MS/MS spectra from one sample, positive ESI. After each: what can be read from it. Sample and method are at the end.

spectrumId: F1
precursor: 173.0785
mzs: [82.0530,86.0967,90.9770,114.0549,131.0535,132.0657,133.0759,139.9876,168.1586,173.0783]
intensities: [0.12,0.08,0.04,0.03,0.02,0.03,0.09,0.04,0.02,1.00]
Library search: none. No formula scored well. By mass alone: 132.0657 C5H10NO3+, 114.0549 C5H8NO2+. Observed at 1074 s.

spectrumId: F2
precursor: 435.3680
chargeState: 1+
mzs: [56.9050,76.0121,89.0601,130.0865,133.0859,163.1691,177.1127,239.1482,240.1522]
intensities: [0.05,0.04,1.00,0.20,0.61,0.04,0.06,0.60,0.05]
Tentatively CCCCCCCCCCCCCCOCCOCCOCCOCCOCCO or a related isomer (C24H50O6, [M+H]+). Likely class: Organooxygen compounds. Confidence 0.52. Observed at 1081 s.
Structure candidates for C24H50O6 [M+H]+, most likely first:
CCCCCCCCCCCCCCOCCOCCOCCOCCOCCO (0.52)
CCCCCCCCCCCCC(C)OCCOCCOCCOCCOCCO (in silico) (0.03)
none of these (0.45)
Peaks:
239.1482 C10H23O6+ (loss of C14H28)

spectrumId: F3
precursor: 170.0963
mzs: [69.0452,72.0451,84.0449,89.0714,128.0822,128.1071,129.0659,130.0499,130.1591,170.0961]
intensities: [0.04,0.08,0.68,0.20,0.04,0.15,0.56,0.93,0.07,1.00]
Ion formula probably C12H12N+. Much of the strong signal is not assigned to this ion. Observed at 1095 s.

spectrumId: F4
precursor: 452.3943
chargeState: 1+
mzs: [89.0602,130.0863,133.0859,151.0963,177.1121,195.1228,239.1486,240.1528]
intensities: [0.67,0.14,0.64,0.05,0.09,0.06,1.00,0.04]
[M+NH4]+ of C24H50O6; probably CCCCCCCCCCCCCCOCCOCCOCCOCCOCCO or a near isomer. Likely class: Organooxygen compounds. Confidence 0.74. Observed at 1089 s.
Structure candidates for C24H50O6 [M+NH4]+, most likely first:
CCCCCCCCCCCCCCOCCOCCOCCOCCOCCO (0.74)
none of these (0.26)
Peaks:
151.0963 C6H15O4+
195.1228 C8H19O5+
239.1486 C10H23O6+

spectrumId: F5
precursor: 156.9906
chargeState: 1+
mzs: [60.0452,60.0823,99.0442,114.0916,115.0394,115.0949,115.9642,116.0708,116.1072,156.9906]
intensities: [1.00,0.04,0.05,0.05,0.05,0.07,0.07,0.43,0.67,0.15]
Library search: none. No formula scored well. Observed at 1081 s.

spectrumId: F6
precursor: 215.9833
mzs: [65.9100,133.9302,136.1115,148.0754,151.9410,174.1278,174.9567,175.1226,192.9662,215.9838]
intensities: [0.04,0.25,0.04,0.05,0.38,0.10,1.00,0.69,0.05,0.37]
Likely inorganic or metal-containing ion. Confidence 0.80. Observed at 1079 s.

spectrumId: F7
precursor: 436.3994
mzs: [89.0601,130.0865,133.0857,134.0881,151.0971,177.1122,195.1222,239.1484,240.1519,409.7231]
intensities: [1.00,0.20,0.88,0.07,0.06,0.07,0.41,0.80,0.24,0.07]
Ion formula probably C24H54NO5+. Likely class: Organooxygen compounds. Confidence 0.83. Observed at 1086 s.
Peaks:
151.0971 C6H15O4+
195.1222 C8H19O5+

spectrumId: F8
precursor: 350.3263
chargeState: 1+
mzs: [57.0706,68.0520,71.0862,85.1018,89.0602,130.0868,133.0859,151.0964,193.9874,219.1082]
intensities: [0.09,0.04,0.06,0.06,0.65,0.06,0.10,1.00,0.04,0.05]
Tentatively 2-[2-(2-tridecoxyethoxy)ethoxy]ethanol, CCCCCCCCCCCCCOCCOCCOCCO or a related isomer (C19H40O4, [M+NH4]+). Likely class: Organooxygen compounds. Confidence 0.56. Observed at 1053 s.
Structure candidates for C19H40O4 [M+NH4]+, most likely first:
2-[2-(2-tridecoxyethoxy)ethoxy]ethanol, CCCCCCCCCCCCCOCCOCCOCCO (0.56)
2-[2-[2-(11-methyldodecoxy)ethoxy]ethoxy]ethanol, CC(C)CCCCCCCCCCOCCOCCOCCO (0.07)
none of these (0.37)
Peaks:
57.0706 C4H9+
71.0862 C5H11+
85.1018 C6H13+
151.0964 C6H15O4+ (loss of C13H29N)

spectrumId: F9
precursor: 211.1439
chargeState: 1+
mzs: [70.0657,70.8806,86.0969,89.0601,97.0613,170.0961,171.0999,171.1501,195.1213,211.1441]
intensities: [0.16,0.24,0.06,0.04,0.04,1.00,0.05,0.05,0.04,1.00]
Ion formula probably C11H19N2O2+. The call may need more than this one scan. Much of the strong signal is not assigned to this ion. Observed at 1094 s.

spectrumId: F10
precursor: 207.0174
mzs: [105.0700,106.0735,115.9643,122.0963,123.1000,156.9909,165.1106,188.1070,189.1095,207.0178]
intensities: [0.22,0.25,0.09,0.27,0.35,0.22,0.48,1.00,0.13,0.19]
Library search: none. No formula scored well. Observed at 1093 s.

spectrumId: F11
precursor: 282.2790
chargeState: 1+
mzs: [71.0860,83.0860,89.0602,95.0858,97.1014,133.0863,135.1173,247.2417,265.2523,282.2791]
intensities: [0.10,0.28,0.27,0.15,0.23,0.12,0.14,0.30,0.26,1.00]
Ion C18H36NO+, likely [M+H]+ of C18H35NO; structure open. Confidence 0.95. Observed at 1080 s.
Peaks:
71.0860 C5H11+
83.0860 C6H11+ (loss of C12H25NO)
95.0858 C7H11+ (loss of C11H25NO)
97.1014 C7H13+ (loss of C11H23NO)
135.1173 C10H15+ (loss of C8H21NO)
247.2417 C18H31+ (loss of H2O + NH3)
265.2523 C18H33O+ (loss of NH3)
282.2791 C18H36NO+ (precursor)

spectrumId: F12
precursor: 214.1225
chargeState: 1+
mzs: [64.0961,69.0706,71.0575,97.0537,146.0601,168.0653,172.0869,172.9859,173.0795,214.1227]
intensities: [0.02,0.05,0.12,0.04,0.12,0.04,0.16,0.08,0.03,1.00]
The ion is C14H16NO+. Observed at 1082 s.

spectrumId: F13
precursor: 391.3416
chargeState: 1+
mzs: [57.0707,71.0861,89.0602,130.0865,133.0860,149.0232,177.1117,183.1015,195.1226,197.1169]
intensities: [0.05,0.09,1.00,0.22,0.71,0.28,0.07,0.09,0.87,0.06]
[M+H]+ of C22H46O5; probably 2-[2-[2-(2-tetradecoxyethoxy)ethoxy]ethoxy]ethanol, CCCCCCCCCCCCCCOCCOCCOCCOCCO or a near isomer. Likely class: Organooxygen compounds. Confidence 0.70. Observed at 1083 s.
Structure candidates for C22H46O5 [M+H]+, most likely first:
2-[2-[2-(2-tetradecoxyethoxy)ethoxy]ethoxy]ethanol, CCCCCCCCCCCCCCOCCOCCOCCOCCO (0.70)
none of these (0.30)
Peaks:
57.0707 C4H9+
71.0861 C5H11+
195.1226 C8H19O5+ (loss of C14H28)

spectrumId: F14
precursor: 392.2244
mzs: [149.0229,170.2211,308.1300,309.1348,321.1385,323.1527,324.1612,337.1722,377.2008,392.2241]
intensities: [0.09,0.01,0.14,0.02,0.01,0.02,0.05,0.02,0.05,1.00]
Likely CN(C)c1ccc(P(c2ccc(N(C)C)cc2)c2ccc(N(C)C)cc2)cc1 (C24H30N3P, [M+H]+). Confidence 0.70. Observed at 1072 s.
Structure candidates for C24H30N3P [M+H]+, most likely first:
CN(C)c1ccc(P(c2ccc(N(C)C)cc2)c2ccc(N(C)C)cc2)cc1 (0.70)
none of these (0.30)
Peaks:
308.1300 C18H19N3P+ (loss of C6H12)
323.1527 C19H22N3P+•
324.1612 C19H23N3P+ (loss of C5H8)
377.2008 C23H28N3P+•
392.2241 C24H31N3P+ (precursor)

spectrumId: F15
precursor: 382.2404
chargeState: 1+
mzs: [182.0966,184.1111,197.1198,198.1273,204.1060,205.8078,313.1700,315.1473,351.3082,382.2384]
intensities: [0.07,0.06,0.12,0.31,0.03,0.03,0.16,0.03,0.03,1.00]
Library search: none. Formula candidates: C21H36NO3S+ (score 0.70, explains 69%). The first would be C21H35NO3S as [M+H]+. If C21H36NO3S+: peaks explained: 204.1060 C9H18NO2S+, 198.1273 C14H16N+, 184.1111 C13H14N+, 182.0966 C13H12N+. Observed at 1060 s.

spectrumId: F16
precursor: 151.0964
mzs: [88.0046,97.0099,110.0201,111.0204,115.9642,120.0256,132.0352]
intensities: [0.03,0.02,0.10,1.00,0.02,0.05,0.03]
Ion formula probably C6H15O4+. Much of the strong signal is not assigned to this ion. Observed at 1086 s.

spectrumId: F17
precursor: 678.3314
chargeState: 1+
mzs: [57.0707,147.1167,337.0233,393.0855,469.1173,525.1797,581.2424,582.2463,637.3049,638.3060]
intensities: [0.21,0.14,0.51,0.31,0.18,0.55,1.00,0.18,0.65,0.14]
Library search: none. No formula scored well. By mass alone: 147.1167 C11H15+, 57.0707 C4H9+. Observed at 1092 s.

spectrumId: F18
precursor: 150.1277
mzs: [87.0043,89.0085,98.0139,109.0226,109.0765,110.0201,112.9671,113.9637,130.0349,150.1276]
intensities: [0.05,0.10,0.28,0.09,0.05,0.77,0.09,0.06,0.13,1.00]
Ion formula probably C10H16N+. The call may need more than this one scan. Much of the strong signal is not assigned to this ion. Observed at 1074 s.

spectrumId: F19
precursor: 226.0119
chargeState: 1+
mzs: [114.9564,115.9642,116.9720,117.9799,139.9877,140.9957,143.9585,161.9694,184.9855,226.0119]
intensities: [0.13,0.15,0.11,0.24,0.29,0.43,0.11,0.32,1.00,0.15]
Likely inorganic or metal-containing ion. Confidence 0.80. Observed at 1060 s.

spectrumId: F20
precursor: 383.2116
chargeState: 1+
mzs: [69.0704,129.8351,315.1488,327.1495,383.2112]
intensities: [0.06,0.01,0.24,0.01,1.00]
Ion C26H27N2O+, likely [M+H]+ of C26H26N2O; structure open. Confidence 0.82. Observed at 1070 s.
Structure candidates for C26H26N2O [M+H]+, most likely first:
4-[1-cyclopentyl-7-(4-ethylphenyl)indazol-3-yl]phenol, CCc1ccc(-c2cccc3c(-c4ccc(O)cc4)nn(C4CCCC4)c23)cc1 (0.41)
9-(3,5-dimethylphenyl)-6-piperidin-1-ylxanthen-3-imine, Cc1cc(C)cc(-c2c3ccc(=N)cc-3oc3cc(N4CCCCC4)ccc23)c1 (0.05)
Cc1cc(C=C2C(=O)N(c3ccccc3)c3ccccc32)c(C)n1C1CCCC1 (0.04)
Cc1cc(O)ccc1-c1nn(C2CCCC2)c2c(-c3ccccc3C)cccc12 (0.04)
none of these (0.46)
Peaks:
69.0704 C5H9+
315.1488 C21H19N2O+ (loss of C5H8)
327.1495 C22H19N2O+ (loss of C4H8)
383.2112 C26H27N2O+ (precursor)

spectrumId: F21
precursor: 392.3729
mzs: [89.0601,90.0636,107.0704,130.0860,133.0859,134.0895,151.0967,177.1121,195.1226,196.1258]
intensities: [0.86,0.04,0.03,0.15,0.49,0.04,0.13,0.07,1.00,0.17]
Ion formula probably C22H50NO4+. Confidence 0.66. Observed at 1087 s.
Peaks:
151.0967 C6H15O4+

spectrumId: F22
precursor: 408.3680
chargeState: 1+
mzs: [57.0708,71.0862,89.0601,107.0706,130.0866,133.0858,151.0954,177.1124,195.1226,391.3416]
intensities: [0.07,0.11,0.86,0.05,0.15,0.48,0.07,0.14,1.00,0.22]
Ion C22H50NO5+, likely [M+NH4]+ of C22H46O5; structure open. Likely class: Organooxygen compounds. Confidence 0.82. Observed at 1102 s.
Structure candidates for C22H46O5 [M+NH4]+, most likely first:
2-[2-[2-(2-tetradecoxyethoxy)ethoxy]ethoxy]ethanol, CCCCCCCCCCCCCCOCCOCCOCCOCCO (0.30)
CCCCCCCCCCCCC(C)OCCOCCOCCOCCO (in silico) (0.03)
none of these (0.67)
Peaks:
57.0708 C4H9+
71.0862 C5H11+
107.0706 C4H11O3+
195.1226 C8H19O5+
391.3416 C22H47O5+ (loss of NH3)

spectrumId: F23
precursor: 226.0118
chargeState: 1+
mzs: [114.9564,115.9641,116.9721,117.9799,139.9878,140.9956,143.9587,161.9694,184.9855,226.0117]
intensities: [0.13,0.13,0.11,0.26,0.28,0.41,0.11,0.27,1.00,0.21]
Likely inorganic or metal-containing ion. Confidence 0.80. Observed at 1093 s.

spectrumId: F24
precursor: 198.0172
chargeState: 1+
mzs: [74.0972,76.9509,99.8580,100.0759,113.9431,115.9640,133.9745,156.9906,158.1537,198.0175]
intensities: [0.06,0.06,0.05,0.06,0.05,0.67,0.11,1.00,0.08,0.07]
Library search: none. No formula scored well. Observed at 1066 s.

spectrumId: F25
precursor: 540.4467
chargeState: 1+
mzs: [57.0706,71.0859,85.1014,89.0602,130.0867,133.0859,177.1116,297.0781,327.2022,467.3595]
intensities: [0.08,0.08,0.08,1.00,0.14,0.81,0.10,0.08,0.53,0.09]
Tentatively CCCCCCCCCCCCCCOCCOCCOCCOCCOCCOCCOCCO or a related isomer (C28H58O8, [M+NH4]+). Likely class: Organooxygen compounds. Confidence 0.59. Observed at 1095 s.
Structure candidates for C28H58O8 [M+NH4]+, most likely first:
CCCCCCCCCCCCCCOCCOCCOCCOCCOCCOCCOCCO (0.59)
none of these (0.41)
Peaks:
57.0706 C4H9+
71.0859 C5H11+
85.1014 C6H13+
327.2022 C14H31O8+
467.3595 C24H51O8+ (loss of C4H11N)

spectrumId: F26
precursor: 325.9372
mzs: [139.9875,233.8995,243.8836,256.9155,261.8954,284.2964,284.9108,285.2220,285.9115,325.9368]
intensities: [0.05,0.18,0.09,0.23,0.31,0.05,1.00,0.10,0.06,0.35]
Likely inorganic or metal-containing ion. Confidence 0.80. Observed at 1084 s.

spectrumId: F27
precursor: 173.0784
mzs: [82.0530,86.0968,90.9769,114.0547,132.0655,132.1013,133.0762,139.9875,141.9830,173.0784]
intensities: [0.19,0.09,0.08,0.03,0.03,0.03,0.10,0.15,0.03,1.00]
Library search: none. No formula scored well. By mass alone: 132.0655 C5H10NO3+, 114.0547 C5H8NO2+. Observed at 1096 s.

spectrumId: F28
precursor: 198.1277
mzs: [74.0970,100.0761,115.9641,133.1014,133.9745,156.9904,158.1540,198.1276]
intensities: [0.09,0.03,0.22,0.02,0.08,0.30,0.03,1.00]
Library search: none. No formula scored well. By mass alone: 74.0970 C4H12N+. Observed at 1069 s.

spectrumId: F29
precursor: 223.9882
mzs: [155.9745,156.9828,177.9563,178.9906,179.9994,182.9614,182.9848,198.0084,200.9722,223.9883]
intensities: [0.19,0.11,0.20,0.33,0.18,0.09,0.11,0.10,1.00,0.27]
Likely inorganic or metal-containing ion. Confidence 0.80. Observed at 1085 s.

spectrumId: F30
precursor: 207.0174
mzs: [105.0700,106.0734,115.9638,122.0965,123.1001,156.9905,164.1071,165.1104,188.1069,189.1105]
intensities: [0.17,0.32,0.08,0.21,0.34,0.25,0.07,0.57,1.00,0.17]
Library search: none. No formula scored well. Observed at 1059 s.

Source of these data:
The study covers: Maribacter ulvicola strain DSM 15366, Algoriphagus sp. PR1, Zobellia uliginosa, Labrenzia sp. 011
Extract: SPE with methanol steps (20, 50, 100%)
Medium: marine broth
Study: SPE extracts of four marine bacteria cultured in marine broth
Keywords: Marine bacteria
MassIVE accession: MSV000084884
